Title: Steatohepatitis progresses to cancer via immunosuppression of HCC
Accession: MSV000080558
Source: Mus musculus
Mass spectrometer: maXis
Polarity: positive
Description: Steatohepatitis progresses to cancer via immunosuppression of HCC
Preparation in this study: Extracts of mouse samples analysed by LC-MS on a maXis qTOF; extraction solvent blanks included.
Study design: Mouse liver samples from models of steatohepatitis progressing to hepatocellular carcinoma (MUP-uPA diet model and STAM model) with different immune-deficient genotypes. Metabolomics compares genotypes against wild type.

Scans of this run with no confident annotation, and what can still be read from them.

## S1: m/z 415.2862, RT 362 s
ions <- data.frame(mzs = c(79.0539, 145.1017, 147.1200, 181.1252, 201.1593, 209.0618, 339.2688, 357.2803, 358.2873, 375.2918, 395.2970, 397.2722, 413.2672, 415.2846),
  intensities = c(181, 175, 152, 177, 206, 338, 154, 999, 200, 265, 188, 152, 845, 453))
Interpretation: Main product ions: 357.2803 C24H37O2+, 209.0618 C14H9O2+. Tentative composition C26H39O4+.

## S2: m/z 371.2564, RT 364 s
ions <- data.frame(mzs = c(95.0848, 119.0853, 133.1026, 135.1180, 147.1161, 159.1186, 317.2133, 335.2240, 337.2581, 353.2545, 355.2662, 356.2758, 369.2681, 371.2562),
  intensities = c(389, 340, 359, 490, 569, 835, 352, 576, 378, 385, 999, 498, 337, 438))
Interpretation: Composition C24H35O3+; not identified further. This scan alone may not settle the call.

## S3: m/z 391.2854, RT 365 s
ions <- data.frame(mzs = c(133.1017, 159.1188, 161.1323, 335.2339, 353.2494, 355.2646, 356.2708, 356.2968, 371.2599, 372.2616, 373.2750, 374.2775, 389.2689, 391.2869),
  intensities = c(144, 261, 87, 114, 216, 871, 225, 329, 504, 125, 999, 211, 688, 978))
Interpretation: Precursor loses H2O to 373.2750, 2 H2O to 355.2646. Fragment formulas: 373.2750 C24H37O3+, 355.2646 C24H35O2+, 161.1323 C12H17+, 133.1017 C10H13+. Composition C24H39O4+; not identified further.

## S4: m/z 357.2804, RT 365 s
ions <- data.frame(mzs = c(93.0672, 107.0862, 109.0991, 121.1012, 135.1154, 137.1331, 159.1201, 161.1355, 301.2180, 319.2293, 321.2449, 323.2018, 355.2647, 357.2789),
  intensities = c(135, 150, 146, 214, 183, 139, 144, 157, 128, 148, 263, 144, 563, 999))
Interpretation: Precursor loses C4H8 to 301.2180. Main product ions: 121.1012 C9H13+, 107.0862 C8H11+. Tentative composition C24H37O2+.

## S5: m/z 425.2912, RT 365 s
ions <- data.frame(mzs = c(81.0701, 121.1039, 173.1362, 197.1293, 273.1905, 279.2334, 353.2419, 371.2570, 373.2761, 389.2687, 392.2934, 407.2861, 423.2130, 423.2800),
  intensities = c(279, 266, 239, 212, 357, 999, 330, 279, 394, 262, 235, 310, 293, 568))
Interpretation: Precursor loses 2 H2O to 389.2687, 3 H2O to 371.2570, C6H10O4 to 279.2334. Peaks explained: 279.2334 C18H31O2+, 81.0701 C6H9+. Composition C24H41O6+; not identified further.

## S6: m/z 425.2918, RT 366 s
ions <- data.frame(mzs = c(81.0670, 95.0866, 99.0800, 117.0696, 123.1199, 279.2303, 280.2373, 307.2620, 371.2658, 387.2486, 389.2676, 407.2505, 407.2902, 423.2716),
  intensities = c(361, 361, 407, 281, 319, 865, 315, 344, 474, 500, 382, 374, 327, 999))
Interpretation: Fragment formulas: 389.2676 C24H37O4+, 99.0800 C6H11O+. Tentative composition C24H41O6+.

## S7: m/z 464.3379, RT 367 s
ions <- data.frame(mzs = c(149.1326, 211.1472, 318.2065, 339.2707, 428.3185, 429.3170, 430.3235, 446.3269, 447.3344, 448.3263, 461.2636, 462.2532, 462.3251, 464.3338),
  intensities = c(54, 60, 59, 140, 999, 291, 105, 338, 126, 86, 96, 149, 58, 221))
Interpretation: Precursor loses H2O to 446.3269, 2 H2O to 428.3185. Peaks explained: 446.3269 C27H44NO4+, 428.3185 C27H42NO3+. Ion C27H46NO5+, likely [M+H]+ of C27H45NO5; structure open. Likely class: Steroids and steroid derivatives.

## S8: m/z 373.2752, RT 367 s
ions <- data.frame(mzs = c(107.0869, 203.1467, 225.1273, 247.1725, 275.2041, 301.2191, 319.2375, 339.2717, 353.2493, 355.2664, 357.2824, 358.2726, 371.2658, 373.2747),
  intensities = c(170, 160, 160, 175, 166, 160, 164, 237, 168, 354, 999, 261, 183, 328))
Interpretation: Precursor loses H2O to 355.2664. Peaks explained: 355.2664 C24H35O2+, 301.2191 C20H29O2+, 107.0869 C8H11+. Composition C24H37O3+; not identified further. Some main peaks are unassigned, so the spectrum may be mixed.
